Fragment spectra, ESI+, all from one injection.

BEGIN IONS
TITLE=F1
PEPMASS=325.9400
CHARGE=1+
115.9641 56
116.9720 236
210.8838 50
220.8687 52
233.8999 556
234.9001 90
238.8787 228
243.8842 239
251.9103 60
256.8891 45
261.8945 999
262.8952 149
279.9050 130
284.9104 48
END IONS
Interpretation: Reads as inorganic or metal-containing ion. Confidence 0.80. Observed at 6.9 min.

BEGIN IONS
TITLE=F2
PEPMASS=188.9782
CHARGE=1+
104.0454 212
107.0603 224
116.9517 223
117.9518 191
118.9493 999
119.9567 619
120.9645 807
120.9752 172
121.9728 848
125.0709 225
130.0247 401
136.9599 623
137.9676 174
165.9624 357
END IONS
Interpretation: Reads as inorganic or metal-containing ion. Confidence 0.80. Observed at 6.9 min.

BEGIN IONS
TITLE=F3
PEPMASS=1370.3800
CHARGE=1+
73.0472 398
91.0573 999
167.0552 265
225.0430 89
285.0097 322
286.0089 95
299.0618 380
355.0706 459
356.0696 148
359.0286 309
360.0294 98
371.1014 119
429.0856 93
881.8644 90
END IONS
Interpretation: Reads as siloxane background ion. Confidence 0.95. Observed at 6.9 min.

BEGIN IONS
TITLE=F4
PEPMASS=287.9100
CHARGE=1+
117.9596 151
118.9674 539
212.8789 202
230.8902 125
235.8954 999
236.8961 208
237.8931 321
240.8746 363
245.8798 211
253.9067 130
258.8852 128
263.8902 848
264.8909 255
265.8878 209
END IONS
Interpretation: Reads as inorganic or metal-containing ion. Confidence 0.80. Observed at 6.9 min.

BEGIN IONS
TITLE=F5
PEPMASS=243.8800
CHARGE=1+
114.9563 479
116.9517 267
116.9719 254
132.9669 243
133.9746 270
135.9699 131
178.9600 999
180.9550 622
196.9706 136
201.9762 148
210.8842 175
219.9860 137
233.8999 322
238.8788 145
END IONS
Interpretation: Reads as inorganic or metal-containing ion. Confidence 0.80. Observed at 6.9 min.

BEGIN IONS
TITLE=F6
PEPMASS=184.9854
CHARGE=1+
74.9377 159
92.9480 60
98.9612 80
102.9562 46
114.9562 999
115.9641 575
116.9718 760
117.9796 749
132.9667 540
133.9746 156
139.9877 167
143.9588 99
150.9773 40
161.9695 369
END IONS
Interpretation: Reads as inorganic or metal-containing ion. Confidence 0.80. Observed at 7.0 min.

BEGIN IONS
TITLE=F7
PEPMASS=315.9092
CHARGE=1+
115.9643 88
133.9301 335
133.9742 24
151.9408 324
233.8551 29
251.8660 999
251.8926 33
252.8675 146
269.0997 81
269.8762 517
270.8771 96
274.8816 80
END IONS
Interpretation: Reads as inorganic or metal-containing ion. Confidence 0.80. Observed at 7.0 min.

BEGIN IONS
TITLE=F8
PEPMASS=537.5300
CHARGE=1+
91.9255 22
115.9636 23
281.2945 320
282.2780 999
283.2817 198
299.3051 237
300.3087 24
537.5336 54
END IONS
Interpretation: Tentatively N-[2-(hexadecanoylamino)ethyl]hexadecanamide, CCCCCCCCCCCCCCCC(=O)NCCNC(=O)CCCCCCCCCCCCCCC or a related isomer (C34H68N2O2, [M+H]+). Likely class: Fatty Acyls. Confidence 0.68. Observed at 7.0 min.
Peak assignments: m/z 537.5336 C34H69N2O2+ (precursor); m/z 299.3051 C18H39N2O+; m/z 282.2780 C18H36NO+; m/z 281.2945 C18H37N2+
Structure candidates for C34H68N2O2 [M+H]+, most likely first: N-[2-(hexadecanoylamino)ethyl]hexadecanamide, CCCCCCCCCCCCCCCC(=O)NCCNC(=O)CCCCCCCCCCCCCCC 0.68; something else 0.32

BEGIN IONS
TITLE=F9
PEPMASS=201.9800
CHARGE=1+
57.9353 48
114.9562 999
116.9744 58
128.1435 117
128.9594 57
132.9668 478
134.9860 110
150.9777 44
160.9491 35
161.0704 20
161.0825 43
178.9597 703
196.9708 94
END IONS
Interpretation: Reads as inorganic or metal-containing ion. Confidence 0.80. Observed at 7.0 min.

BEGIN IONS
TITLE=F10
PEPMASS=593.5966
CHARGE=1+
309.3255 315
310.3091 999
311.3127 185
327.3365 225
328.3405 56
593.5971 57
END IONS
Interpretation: Likely CCCCCCCCCCCCCCCCCC(=O)NCCNC(=O)CCCCCCCCCCCCCCCCC or a close isomer (C38H76N2O2, [M+H]+). Confidence 0.75. Observed at 7.0 min.
Peak assignments: m/z 593.5971 C38H77N2O2+ (precursor); m/z 327.3365 C20H43N2O+; m/z 310.3091 C20H40NO+; m/z 309.3255 C20H41N2+
Structure candidates for C38H76N2O2 [M+H]+, most likely first: CCCCCCCCCCCCCCCCCC(=O)NCCNC(=O)CCCCCCCCCCCCCCCCC 0.75; something else 0.25

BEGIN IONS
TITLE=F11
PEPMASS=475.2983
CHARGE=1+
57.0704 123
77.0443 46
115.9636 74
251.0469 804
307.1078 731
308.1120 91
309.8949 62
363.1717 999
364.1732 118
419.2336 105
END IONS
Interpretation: Likely formula C28H43O4P ([M+H]+, ion C28H44O4P+). Likely class: Organic phosphoric acids and derivatives. Confidence 0.89. Observed at 7.0 min.
Peak assignments: m/z 419.2336 C24H36O4P+ loss of C4H8; m/z 363.1717 C20H28O4P+ loss of C8H16; m/z 307.1078 C16H20O4P+ loss of C12H24; m/z 251.0469 C12H12O4P+; m/z 57.0704 C4H9+
Structure candidates for C28H43O4P [M+H]+, most likely first: bis(2,4-ditert-butylphenyl) hydrogen phosphate, CC(C)(C)c1ccc(OP(=O)(O)Oc2ccc(C(C)(C)C)cc2C(C)(C)C)c(C(C)(C)C)c1 0.30; bis(2,6-ditert-butylphenyl) hydrogen phosphate, CC(C)(C)c1cccc(C(C)(C)C)c1OP(=O)(O)Oc1c(C(C)(C)C)cccc1C(C)(C)C 0.07; CC(C)(C)CC(C)(C)c1ccc(OP(=O)(O)Oc2ccc(C(C)(C)CC(C)(C)C)cc2)cc1 0.04; bis(3,5-ditert-butylphenyl) hydrogen phosphate, CC(C)(C)c1cc(OP(=O)(O)Oc2cc(C(C)(C)C)cc(C(C)(C)C)c2)cc(C(C)(C)C)c1 0.03; something else 0.56

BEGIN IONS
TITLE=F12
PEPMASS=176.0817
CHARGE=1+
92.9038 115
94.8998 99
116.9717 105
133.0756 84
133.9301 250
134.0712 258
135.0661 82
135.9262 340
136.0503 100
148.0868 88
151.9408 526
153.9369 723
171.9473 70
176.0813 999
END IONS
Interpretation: Tentative composition C9H10N3O+. Much of the strong signal is not assigned to this ion. Observed at 7.0 min.

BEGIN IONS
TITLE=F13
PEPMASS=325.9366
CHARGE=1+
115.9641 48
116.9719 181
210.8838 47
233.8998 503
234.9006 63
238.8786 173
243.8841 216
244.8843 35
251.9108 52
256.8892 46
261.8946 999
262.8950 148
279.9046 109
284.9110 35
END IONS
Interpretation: Reads as inorganic or metal-containing ion. Confidence 0.80. Observed at 7.0 min.

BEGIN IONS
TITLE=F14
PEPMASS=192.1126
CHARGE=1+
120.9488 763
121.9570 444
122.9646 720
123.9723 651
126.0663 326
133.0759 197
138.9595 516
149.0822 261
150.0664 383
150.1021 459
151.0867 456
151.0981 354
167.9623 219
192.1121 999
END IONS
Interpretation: Tentative composition C10H14N3O+. The call may need more than this one scan. Observed at 7.1 min.

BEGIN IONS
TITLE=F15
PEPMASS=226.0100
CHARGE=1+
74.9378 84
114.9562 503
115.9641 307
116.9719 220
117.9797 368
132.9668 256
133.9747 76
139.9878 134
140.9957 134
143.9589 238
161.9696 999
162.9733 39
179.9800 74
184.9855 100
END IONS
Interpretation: Reads as inorganic or metal-containing ion. Confidence 0.80. Observed at 7.1 min.

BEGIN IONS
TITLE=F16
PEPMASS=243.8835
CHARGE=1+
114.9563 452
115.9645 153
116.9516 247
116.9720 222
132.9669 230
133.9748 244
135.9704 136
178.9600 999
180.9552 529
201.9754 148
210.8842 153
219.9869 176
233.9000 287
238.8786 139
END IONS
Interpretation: Reads as inorganic or metal-containing ion. Confidence 0.80. Observed at 7.1 min.

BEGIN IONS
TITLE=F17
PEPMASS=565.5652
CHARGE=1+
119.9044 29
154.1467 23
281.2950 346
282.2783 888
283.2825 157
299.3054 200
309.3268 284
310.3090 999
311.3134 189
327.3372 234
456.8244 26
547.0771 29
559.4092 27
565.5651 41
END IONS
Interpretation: Likely N-[2-(hexadecanoylamino)ethyl]octadecanamide, CCCCCCCCCCCCCCCCCC(=O)NCCNC(=O)CCCCCCCCCCCCCCC or a close isomer (C36H72N2O2, [M+H]+). Confidence 0.73. Observed at 7.1 min.
Peak assignments: m/z 565.5651 C36H73N2O2+ (precursor); m/z 327.3372 C20H43N2O+; m/z 310.3090 C20H40NO+; m/z 309.3268 C20H41N2+; m/z 299.3054 C18H39N2O+; m/z 282.2783 C18H36NO+; m/z 281.2950 C18H37N2+
Structure candidates for C36H72N2O2 [M+H]+, most likely first: N-[2-(hexadecanoylamino)ethyl]octadecanamide, CCCCCCCCCCCCCCCCCC(=O)NCCNC(=O)CCCCCCCCCCCCCCC 0.73; something else 0.27

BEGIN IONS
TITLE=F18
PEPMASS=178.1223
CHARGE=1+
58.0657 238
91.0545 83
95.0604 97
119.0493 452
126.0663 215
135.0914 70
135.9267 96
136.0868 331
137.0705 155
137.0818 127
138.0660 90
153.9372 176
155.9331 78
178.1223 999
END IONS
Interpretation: Tentative composition C11H16NO+. Observed at 7.1 min.

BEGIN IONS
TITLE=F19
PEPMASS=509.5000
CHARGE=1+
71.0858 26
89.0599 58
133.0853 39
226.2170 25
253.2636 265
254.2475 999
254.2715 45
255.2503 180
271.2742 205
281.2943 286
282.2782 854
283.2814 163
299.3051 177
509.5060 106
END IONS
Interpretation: Likely N-[2-(tetradecanoylamino)ethyl]hexadecanamide, CCCCCCCCCCCCCCCC(=O)NCCNC(=O)CCCCCCCCCCCCC or a close isomer (C32H64N2O2, [M+H]+). Confidence 0.78. Observed at 7.1 min.
Peak assignments: m/z 509.5060 C32H65N2O2+ (precursor); m/z 299.3051 C18H39N2O+; m/z 282.2782 C18H36NO+; m/z 281.2943 C18H37N2+; m/z 271.2742 C16H35N2O+; m/z 254.2475 C16H32NO+; m/z 253.2636 C16H33N2+
Structure candidates for C32H64N2O2 [M+H]+, most likely first: N-[2-(tetradecanoylamino)ethyl]hexadecanamide, CCCCCCCCCCCCCCCC(=O)NCCNC(=O)CCCCCCCCCCCCC 0.78; something else 0.22

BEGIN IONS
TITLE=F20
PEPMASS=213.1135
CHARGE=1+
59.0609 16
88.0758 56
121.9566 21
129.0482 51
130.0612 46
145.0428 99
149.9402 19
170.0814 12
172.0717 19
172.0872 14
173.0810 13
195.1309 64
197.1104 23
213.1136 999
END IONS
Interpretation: Small ions: 59.0609 C2H7N2+. Observed at 7.2 min.

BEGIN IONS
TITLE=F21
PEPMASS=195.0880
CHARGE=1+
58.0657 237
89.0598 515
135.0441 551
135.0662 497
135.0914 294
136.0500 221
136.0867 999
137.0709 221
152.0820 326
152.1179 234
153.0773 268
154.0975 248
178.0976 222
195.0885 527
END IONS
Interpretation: Likely formula C8H10N4O2 ([M+H]+, ion C8H11N4O2+). Confidence 0.87. Observed at 7.2 min.
Peak assignments: m/z 195.0885 C8H11N4O2+ (precursor); m/z 153.0773 C6H9N4O+ loss of C2H2O; m/z 152.0820 C7H10N3O+ loss of HNCO; m/z 137.0709 C7H9N2O+ loss of CH2N2O; m/z 136.0867 C7H10N3+ loss of CHNO2; m/z 135.0662 C6H7N4+ loss of C2H4O2; m/z 58.0657 C3H8N+ loss of C5H3N3O2
Structure candidates for C8H10N4O2 [M+H]+, most likely first: CC(=O)Nc1cc(NC(C)=O)ncn1 0.10; something else 0.90

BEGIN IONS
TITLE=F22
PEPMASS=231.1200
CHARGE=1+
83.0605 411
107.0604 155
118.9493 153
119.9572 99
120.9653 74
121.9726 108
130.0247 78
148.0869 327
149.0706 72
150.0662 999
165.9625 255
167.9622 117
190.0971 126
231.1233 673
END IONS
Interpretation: Small ions: 107.0604 C6H7N2+, 83.0605 C4H7N2+. Observed at 7.2 min.

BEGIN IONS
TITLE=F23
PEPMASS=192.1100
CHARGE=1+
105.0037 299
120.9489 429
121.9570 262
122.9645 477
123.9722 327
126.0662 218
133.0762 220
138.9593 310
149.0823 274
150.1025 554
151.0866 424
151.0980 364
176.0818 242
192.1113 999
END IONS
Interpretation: Unknown. Observed at 7.2 min.

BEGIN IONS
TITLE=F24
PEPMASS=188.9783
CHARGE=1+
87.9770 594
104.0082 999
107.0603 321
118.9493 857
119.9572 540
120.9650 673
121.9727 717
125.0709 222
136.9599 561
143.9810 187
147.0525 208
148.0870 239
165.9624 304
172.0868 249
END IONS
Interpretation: Reads as inorganic or metal-containing ion. A better scan would help confirm this. Confidence 0.78. Observed at 7.2 min.

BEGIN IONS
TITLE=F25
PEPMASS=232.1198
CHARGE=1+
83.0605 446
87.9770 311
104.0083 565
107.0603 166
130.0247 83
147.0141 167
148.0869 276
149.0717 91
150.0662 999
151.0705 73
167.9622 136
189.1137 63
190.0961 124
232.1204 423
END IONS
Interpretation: Likely formula C11H13N5O ([M+H]+, ion C11H14N5O+). A better scan would help confirm this. Confidence 0.78. Observed at 7.2 min.
Peak assignments: m/z 232.1204 C11H14N5O+ (precursor); m/z 189.1137 C10H13N4+ loss of HNCO; m/z 150.0662 C7H8N3O+ loss of C4H6N2; m/z 149.0717 C8H9N2O+ loss of C3H5N3; m/z 148.0869 C8H10N3+ loss of C3H4N2O; m/z 107.0603 C6H7N2+ loss of C5H7N3O; m/z 83.0605 C4H7N2+ loss of C7H7N3O

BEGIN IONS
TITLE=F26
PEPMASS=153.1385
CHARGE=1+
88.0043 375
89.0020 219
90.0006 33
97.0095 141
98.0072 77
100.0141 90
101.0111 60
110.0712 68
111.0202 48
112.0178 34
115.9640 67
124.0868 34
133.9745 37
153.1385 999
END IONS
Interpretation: Tentative composition C9H17N2+. The call may need more than this one scan. Observed at 7.2 min.

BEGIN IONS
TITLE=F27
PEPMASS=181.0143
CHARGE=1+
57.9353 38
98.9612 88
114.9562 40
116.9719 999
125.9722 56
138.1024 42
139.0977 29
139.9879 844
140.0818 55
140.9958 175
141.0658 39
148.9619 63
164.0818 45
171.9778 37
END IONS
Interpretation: Reads as inorganic or metal-containing ion. Confidence 0.80. Observed at 7.3 min.

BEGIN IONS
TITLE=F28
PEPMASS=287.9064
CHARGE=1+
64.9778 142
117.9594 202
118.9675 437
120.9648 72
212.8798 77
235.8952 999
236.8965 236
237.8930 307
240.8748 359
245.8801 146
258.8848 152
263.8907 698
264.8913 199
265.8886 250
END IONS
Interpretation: Reads as inorganic or metal-containing ion. Confidence 0.80. Observed at 7.3 min.

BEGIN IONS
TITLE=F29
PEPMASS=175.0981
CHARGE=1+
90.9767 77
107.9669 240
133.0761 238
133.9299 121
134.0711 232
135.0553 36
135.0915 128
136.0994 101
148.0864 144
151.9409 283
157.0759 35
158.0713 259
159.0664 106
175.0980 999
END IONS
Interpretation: Tentative composition C9H11N4+. Confidence 0.58. Observed at 7.3 min.
Peak assignments: m/z 175.0980 C9H11N4+ (precursor); m/z 159.0664 C8H7N4+ loss of CH4; m/z 158.0713 C9H8N3+ loss of NH3; m/z 148.0864 C8H10N3+ loss of HCN; m/z 135.0915 C8H11N2+ loss of CN2; m/z 134.0711 C7H8N3+ loss of C2H3N; m/z 133.0761 C8H9N2+ loss of CH2N2

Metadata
Acquired on: Q Exactive
Preparation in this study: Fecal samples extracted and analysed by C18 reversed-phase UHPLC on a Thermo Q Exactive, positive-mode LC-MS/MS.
This injection: run type: standard; material: standard mix
Dataset: ONR MouseStudy
Tags: Sleep Disruption
